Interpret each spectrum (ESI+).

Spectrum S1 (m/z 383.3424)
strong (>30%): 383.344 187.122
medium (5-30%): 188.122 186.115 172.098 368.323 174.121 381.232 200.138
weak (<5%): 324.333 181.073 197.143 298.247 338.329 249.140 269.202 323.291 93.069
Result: Tentative composition C26H43N2+. This scan alone may not settle the call. It comes off at 9.8 min.

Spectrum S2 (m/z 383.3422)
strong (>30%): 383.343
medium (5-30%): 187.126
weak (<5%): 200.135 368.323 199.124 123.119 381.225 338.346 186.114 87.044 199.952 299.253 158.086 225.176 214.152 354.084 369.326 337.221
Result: Tentative composition C26H43N2+. This scan alone may not settle the call. It comes off at 9.8 min.

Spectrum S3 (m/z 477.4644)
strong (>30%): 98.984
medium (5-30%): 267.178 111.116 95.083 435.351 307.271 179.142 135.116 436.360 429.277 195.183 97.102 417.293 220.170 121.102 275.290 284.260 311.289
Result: Low-mass fragments fit 121.102 C9H13+, 97.102 C7H13+. Formula: undetermined. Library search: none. It comes off at 9.8 min.

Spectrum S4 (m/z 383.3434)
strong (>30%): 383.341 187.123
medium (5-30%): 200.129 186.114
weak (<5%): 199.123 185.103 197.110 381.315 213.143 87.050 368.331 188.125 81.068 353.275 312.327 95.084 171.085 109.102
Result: Candidate ion formulas, none certain: C26H43N2+ (score 0.17, explains 29%). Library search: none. It comes off at 9.8 min.

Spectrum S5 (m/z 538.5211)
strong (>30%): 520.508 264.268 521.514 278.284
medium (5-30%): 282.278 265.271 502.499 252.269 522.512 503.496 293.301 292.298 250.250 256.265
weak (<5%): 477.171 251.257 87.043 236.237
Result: Ion formula C34H68NO3+; adduct and structure open. This scan alone may not settle the call. It comes off at 9.8 min.

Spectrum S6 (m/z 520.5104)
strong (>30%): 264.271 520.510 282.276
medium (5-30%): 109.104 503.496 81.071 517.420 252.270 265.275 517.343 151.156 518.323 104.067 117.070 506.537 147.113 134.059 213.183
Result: Ion formula C34H66NO2+; adduct and structure open. It comes off at 9.8 min.

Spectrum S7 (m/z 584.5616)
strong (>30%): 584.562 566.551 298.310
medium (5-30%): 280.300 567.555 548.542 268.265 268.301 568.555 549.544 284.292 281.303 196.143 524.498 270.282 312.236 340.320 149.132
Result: Probably Cer 36:0;O3, C36H73NO4, as [M+H]+. This scan alone may not settle the call. It comes off at 9.9 min.
Peaks: 268.265 C17H34NO+; 268.301 C18H38N+; 280.300 C19H38N+; 548.542 C36H70NO2+ loss of 2 H2O; 566.551 C36H72NO3+ loss of H2O; 584.562 C36H74NO4+ precursor

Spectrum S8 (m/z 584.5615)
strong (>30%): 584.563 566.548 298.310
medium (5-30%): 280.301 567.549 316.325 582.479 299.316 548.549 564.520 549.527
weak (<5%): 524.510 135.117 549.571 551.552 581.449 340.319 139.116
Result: Ion formula C36H74NO4+; adduct and structure open. It comes off at 9.9 min.

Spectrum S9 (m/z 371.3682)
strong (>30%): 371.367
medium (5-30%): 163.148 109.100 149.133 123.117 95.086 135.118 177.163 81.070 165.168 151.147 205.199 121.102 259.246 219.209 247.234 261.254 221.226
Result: Tentative composition C27H47+. This scan alone may not settle the call. It comes off at 9.9 min.

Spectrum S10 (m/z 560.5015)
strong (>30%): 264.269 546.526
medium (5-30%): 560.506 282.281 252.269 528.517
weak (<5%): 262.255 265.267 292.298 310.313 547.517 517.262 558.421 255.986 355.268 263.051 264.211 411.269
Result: A weak lead: Cer 34:1;O2, C34H67NO3, [M+Na]+. Another ion of the same compound would help confirm this. It comes off at 9.9 min.
Peaks: 252.269 C17H34N+; 264.269 C18H34N+; 282.281 C18H36NO+; 560.506 C34H67NNaO3+ precursor

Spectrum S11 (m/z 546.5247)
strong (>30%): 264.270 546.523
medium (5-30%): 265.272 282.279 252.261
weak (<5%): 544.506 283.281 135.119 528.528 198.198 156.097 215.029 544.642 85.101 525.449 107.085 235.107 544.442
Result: Ion formula C36H68NO2+; adduct and structure open. Likely class: Sphingolipids. This scan alone may not settle the call. It comes off at 9.9 min.
Peaks: 264.270 C18H34N+; 282.279 C18H36NO+; 546.523 C36H68NO2+ precursor

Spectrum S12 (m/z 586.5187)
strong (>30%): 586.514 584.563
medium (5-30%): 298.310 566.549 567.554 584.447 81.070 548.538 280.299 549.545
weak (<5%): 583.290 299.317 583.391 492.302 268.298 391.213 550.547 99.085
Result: Low-mass fragments fit 81.070 C6H9+. Formula: undetermined. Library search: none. It comes off at 9.9 min.

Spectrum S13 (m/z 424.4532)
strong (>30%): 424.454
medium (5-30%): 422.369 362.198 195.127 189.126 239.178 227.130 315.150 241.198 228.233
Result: Tentative composition C28H58NO+. This scan alone may not settle the call. It comes off at 10.0 min.

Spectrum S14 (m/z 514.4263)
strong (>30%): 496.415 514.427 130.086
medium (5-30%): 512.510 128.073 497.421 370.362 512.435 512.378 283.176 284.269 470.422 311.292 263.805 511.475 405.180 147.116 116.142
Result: Tentative composition C33H56NO3+. It comes off at 10.0 min.

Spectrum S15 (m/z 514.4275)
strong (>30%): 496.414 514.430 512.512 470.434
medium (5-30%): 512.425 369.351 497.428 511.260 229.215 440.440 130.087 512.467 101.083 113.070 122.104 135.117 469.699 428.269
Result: Tentative composition C33H56NO3+. This scan alone may not settle the call. It comes off at 10.0 min.

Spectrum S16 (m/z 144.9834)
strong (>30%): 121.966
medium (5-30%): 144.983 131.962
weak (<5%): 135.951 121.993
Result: Ion formula C5H2N2NaS+; adduct and structure open. This scan alone may not settle the call. Some main peaks are unassigned, so the spectrum may be mixed. It comes off at 10.0 min.

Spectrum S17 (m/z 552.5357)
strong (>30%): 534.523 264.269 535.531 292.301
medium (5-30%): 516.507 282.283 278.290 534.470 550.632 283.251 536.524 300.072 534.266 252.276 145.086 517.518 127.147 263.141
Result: Ion formula C35H70NO3+; adduct and structure open. This scan alone may not settle the call. It comes off at 10.1 min.

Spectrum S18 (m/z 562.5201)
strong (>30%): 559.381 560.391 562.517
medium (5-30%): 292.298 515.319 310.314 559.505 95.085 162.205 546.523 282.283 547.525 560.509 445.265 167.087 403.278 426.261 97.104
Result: Tentative composition C36H68NO3+. This scan alone may not settle the call. It comes off at 10.1 min.

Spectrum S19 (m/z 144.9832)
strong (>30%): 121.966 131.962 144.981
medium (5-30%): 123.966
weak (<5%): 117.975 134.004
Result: Ion formula C5H2N2NaS+; adduct and structure open. This scan alone may not settle the call. Some main peaks are unassigned, so the spectrum may be mixed. It comes off at 10.2 min.

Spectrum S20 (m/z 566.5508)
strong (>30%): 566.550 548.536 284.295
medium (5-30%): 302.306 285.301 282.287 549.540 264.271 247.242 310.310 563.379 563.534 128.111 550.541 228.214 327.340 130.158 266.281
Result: Ion formula C36H72NO3+; adduct and structure open. It comes off at 10.2 min.

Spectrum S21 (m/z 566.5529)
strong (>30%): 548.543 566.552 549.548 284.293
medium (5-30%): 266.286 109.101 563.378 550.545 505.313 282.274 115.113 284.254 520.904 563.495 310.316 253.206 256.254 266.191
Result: Likely formula C36H71NO3 ([M+H]+, ion C36H72NO3+). It comes off at 10.2 min.
Peaks: 109.101 C8H13+; 266.286 C18H36N+; 548.543 C36H70NO2+ loss of H2O; 566.552 C36H72NO3+ precursor

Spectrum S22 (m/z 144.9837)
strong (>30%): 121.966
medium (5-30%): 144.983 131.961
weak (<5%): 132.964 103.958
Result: Likely chromium adduct ion: CrC2H7NO3+. It comes off at 10.2 min.

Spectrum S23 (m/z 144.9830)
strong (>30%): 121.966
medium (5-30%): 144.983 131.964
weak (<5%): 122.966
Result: Reads as inorganic or metal-containing ion. It comes off at 10.2 min.

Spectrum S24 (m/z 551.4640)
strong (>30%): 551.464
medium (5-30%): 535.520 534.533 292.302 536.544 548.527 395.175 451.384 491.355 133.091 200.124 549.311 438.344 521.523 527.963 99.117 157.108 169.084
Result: Low-mass fragments fit 99.117 C7H15+. Formula: undetermined. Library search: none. It comes off at 10.3 min.

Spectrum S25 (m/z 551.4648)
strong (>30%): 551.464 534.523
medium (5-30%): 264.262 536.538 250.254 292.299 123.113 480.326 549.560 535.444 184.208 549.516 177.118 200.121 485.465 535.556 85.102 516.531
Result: Low-mass fragments fit 85.102 C6H13+. Formula: undetermined. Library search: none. It comes off at 10.3 min.

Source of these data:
Source: Homo sapiens
Mass spectrometer: maXis
Preparation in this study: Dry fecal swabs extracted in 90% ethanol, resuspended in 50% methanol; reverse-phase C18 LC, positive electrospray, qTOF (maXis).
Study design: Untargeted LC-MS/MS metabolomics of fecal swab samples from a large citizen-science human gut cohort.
Material: feces
Clinical group: healthy
Extract: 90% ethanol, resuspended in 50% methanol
Data set: AmericanGut3K dataset
